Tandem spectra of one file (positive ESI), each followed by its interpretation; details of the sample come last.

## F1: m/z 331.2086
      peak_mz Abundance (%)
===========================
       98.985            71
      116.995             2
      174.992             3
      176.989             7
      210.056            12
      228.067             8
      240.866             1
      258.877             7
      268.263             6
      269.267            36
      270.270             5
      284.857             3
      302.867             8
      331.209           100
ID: Composition C15H32NaO6+; not identified further. Another ion of the same compound would help confirm this. RT 3.3 min.

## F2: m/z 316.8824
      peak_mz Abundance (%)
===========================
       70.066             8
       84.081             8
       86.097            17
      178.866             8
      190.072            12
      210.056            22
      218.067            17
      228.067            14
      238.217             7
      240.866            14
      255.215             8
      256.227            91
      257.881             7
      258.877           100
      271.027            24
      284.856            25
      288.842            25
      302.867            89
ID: Reads as inorganic or metal-containing ion. RT 3.4 min.

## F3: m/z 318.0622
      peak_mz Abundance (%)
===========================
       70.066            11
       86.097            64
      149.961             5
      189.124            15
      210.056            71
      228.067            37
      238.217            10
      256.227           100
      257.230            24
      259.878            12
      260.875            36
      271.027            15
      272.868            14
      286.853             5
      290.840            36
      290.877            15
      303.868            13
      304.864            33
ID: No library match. No confident formula. Fragments with one fitting formula: 86.097 C5H12N+, 70.066 C4H8N+. Often a marker: 86.097 (leucine or isoleucine immonium); isomers are possible. RT 3.5 min.

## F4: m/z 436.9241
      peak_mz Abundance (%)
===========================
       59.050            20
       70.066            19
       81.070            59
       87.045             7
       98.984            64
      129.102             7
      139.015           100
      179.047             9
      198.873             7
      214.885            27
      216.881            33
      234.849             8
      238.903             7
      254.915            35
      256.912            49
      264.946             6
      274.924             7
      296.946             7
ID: Reads as inorganic or metal-containing ion. RT 3.6 min.

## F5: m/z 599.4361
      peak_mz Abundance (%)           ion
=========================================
       57.034             7      C3H5O+
       59.050           100      C3H7O+
       83.082             4
       98.888             5
      101.060            19     C5H9O2+
      101.870             5
      115.075             6    C6H11O2+
      117.091            23    C6H13O2+
      166.013             5
      170.902             5
      244.112             4
      326.073            24
      358.356             5
      455.523             6
ID: Tentatively CC(O)COC(C)COC(C)COC(C)COC(C)COCC(C)OCC(C)OCC(C)OCC(C)OCC(C)O or a related isomer (C30H62O11, [M+H]+). RT 4.2 min.
Candidates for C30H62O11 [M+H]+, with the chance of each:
  PPG (10), CC(O)COC(C)COC(C)COC(C)COC(C)COC(C)COC(C)COC(C)COC(C)COC(C)CO, p=0.30
  CC(O)COC(C)COC(C)COC(C)COC(C)COCC(C)OCC(C)OCC(C)OCC(C)OCC(C)O, p=0.13
  none of these, p=0.57

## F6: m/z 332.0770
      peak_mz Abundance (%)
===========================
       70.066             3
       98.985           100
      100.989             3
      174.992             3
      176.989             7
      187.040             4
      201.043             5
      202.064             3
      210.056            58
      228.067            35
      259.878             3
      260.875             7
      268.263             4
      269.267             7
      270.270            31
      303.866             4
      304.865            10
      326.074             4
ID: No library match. Ranked ion formulas (unconfirmed): C11H19NNaO7S+ (score 0.28, explains 55%). RT 4.2 min.

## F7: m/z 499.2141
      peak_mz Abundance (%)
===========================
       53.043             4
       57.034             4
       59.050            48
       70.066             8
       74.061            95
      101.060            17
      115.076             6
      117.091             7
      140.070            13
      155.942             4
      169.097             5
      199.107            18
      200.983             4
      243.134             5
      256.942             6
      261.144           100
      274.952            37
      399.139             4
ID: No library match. No confident formula. Fragments with one fitting formula: 117.091 C6H13O2+, 115.076 C6H11O2+, 101.060 C5H9O2+, 74.061 C3H8NO+, 70.066 C4H8N+. RT 4.3 min.

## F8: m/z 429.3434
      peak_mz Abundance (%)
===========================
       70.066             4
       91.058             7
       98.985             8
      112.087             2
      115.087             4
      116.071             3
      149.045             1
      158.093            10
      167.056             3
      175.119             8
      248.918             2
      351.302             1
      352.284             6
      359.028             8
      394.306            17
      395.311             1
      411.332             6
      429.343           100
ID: Ion C22H45N4O4+, likely [M+H]+ of C22H44N4O4; structure open. RT 5.2 min.

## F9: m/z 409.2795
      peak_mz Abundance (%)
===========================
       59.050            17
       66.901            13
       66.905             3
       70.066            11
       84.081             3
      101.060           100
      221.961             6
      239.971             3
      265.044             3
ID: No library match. No confident formula. Fragments with one fitting formula: 101.060 C5H9O2+, 70.066 C4H8N+. RT 5.4 min.

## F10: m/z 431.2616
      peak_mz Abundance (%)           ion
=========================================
       59.050             1
       67.045             1
       67.047             6
       70.066             1
       81.070             1
       86.097             1
       87.045             1
       89.060             1
       91.058             2
       95.086             1
       98.985            26
      119.086            15      C9H11+
      135.081             7     C9H11O+
      208.953             3
      210.949             1
      248.919             1
      361.026             2
      431.262           100 C20H40NaO8+ precursor
ID: Tentative composition C20H40NaO8+. Another ion of the same compound would help confirm this. RT 5.4 min.

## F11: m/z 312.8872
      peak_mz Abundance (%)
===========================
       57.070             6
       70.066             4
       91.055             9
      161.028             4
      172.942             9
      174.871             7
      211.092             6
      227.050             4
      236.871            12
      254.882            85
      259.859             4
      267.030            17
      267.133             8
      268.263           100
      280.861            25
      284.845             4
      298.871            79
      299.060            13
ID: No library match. No confident formula. Mass differences fit CH4O to 280.861. Fragments with one fitting formula: 91.055 C7H7+, 57.070 C4H9+. RT 6.1 min.

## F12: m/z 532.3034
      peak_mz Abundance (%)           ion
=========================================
       60.082             3
       86.097            11     C5H12N+
      104.107            82    C5H14NO+
      105.111             3
      184.073           100  C5H15NO4P+
      185.077             3
      258.110             2
      514.291             4
      532.303             4 C26H47NO8P+ precursor
ID: Probably PC 18:3, C26H46NO8P, as [M+H]+. RT 7.1 min.

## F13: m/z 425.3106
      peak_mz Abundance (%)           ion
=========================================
       57.034             7      C3H5O+
       59.050           100      C3H7O+
      101.060            15     C5H9O2+
      117.091            21    C6H13O2+
      175.133             3
      266.249             4
ID: [M+H]+ of C21H44O8, probably PPG (7), CC(O)COC(C)COC(C)COC(C)COC(C)COC(C)COC(C)CO. RT 7.3 min.
Candidates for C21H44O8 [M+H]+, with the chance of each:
  PPG (7), CC(O)COC(C)COC(C)COC(C)COC(C)COC(C)COC(C)CO, p=0.72
  none of these, p=0.28

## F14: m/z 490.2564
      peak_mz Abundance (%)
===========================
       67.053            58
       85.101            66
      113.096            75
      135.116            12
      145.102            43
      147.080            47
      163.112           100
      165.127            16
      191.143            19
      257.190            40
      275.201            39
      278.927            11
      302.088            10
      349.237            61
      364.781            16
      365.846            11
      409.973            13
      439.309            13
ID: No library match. No confident formula. Fragments with one fitting formula: 145.102 C11H13+, 113.096 C7H13O+, 85.101 C6H13+. RT 7.5 min.

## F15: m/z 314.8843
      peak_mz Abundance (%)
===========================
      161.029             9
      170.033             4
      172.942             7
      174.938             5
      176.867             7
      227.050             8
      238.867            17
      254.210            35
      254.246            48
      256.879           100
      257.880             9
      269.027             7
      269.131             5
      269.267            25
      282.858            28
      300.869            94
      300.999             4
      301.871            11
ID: Reads as inorganic or metal-containing ion. RT 7.6 min.

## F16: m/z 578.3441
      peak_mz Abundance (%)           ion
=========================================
       67.052             8
       67.056             7
       86.097             3
      104.107            73    C5H14NO+
      179.914             2
      184.073           100  C5H15NO4P+
      270.861             2
      301.141             4
      358.235             2
ID: Probably PC 20:2;O, C28H52NO9P, as [M+H]+. RT 7.8 min.

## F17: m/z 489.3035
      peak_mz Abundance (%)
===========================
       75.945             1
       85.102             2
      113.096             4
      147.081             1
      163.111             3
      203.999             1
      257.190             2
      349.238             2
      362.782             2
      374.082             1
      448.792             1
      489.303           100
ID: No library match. No confident formula. Fragments with one fitting formula: 113.096 C7H13O+, 85.102 C6H13+. RT 7.9 min.

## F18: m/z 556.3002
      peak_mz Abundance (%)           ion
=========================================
       59.050            25      C3H7O+
       70.066             2
       84.082             2
       86.097            19     C5H12N+
      101.060            17     C5H9O2+
      104.107            83    C5H14NO+
      115.076             5    C6H11O2+
      136.983             2
      146.982            11  C2H5NaO4P+
      373.235            32
      435.191             3
      449.520             3
      497.227           100 C23H39NaO8P+ (loss of C3H9N)
      497.296             5
      498.231            13
ID: Ion C26H48NNaO8P+, likely [M+Na]+ of C26H48NO8P; structure open. RT 8.1 min.
Candidates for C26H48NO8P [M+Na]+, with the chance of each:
  CCCCCc1oc(CCCCCCC(=O)OCC(O)COP(=O)([O-])OCC[N+](C)(C)C)c(C)c1C (in silico), p=0.12
  CCCCCc1oc(CCCCCCC(=O)OC(CO)COP(=O)([O-])OCC[N+](C)(C)C)c(C)c1C (in silico), p=0.05
  none of these, p=0.83

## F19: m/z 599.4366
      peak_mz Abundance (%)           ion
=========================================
       57.034            11      C3H5O+
       59.050           100      C3H7O+
      101.060            26     C5H9O2+
      104.107             3
      115.076             3
      117.091            25    C6H13O2+
ID: Tentatively CC(O)COC(C)COC(C)COC(C)COC(C)COCC(C)OCC(C)OCC(C)OCC(C)OCC(C)O or a related isomer (C30H62O11, [M+H]+). RT 8.3 min.
Candidates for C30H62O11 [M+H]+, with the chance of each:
  PPG (10), CC(O)COC(C)COC(C)COC(C)COC(C)COC(C)COC(C)COC(C)COC(C)COC(C)CO, p=0.30
  CC(O)COC(C)COC(C)COC(C)COC(C)COCC(C)OCC(C)OCC(C)OCC(C)OCC(C)O, p=0.13
  none of these, p=0.57

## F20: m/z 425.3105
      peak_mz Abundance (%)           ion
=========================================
       57.034             7      C3H5O+
       59.050           100      C3H7O+
      101.060            13     C5H9O2+
      117.091            21    C6H13O2+
      266.249             3
ID: [M+H]+ of C21H44O8, probably PPG (7), CC(O)COC(C)COC(C)COC(C)COC(C)COC(C)COC(C)CO. RT 8.4 min.
Candidates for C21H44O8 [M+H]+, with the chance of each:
  PPG (7), CC(O)COC(C)COC(C)COC(C)COC(C)COC(C)COC(C)CO, p=0.72
  none of these, p=0.28

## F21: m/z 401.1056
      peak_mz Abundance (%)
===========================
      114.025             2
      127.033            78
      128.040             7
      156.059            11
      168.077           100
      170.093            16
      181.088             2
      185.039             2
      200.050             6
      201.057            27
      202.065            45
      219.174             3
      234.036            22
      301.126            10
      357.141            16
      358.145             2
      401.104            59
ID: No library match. Ranked ion formulas (unconfirmed): C14H21N6O4S2+ (score 0.24, explains 88%). Fragments with one fitting formula: 170.093 C7H12N3O2+, 168.077 C7H10N3O2+. RT 8.5 min.

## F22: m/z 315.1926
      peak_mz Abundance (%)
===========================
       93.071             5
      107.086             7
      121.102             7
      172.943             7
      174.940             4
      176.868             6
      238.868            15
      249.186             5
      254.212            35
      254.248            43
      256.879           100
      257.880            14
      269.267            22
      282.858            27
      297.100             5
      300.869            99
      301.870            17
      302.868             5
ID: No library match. No confident formula. Fragments with one fitting formula: 121.102 C9H13+, 107.086 C8H11+, 93.071 C7H9+. RT 9.0 min.

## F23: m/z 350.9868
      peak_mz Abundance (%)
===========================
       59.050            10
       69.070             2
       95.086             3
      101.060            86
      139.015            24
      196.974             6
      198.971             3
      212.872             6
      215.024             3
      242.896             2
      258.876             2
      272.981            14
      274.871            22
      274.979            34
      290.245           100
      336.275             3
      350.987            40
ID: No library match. No confident formula. Fragments with one fitting formula: 101.060 C5H9O2+, 59.050 C3H7O+. RT 9.1 min.

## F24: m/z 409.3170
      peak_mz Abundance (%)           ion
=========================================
       59.050            11      C3H7O+
       70.066             6      C4H8N+
      101.060           100     C5H9O2+
      115.087             3
      116.071             3
      149.024             2
      158.092            21  C6H12N3O2+
      175.119            12  C6H15N4O2+
      195.000             3
      213.011             2
      221.960             3
      239.971             6
      350.268             8
      392.290            11
      409.317            82 C22H41N4O3+ precursor
ID: Ion C22H41N4O3+, likely [M+H]+ of C22H40N4O3; structure open. RT 9.2 min.

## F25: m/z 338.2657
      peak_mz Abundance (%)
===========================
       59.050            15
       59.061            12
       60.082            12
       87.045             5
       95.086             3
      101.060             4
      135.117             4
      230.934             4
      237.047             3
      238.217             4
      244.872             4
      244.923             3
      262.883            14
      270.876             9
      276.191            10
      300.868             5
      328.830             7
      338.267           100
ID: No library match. No confident formula. Fragments with one fitting formula: 135.117 C10H15+, 101.060 C5H9O2+, 95.086 C7H11+, 87.045 C4H7O2+. RT 9.2 min.

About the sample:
Sample origin: Bathymodiolus puteoserpentis
Mass spectrometer: Q Exactive
Preparation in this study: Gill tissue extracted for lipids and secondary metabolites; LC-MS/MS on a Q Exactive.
Material: gill tissue
Project: Bathymodiolus comp
Repository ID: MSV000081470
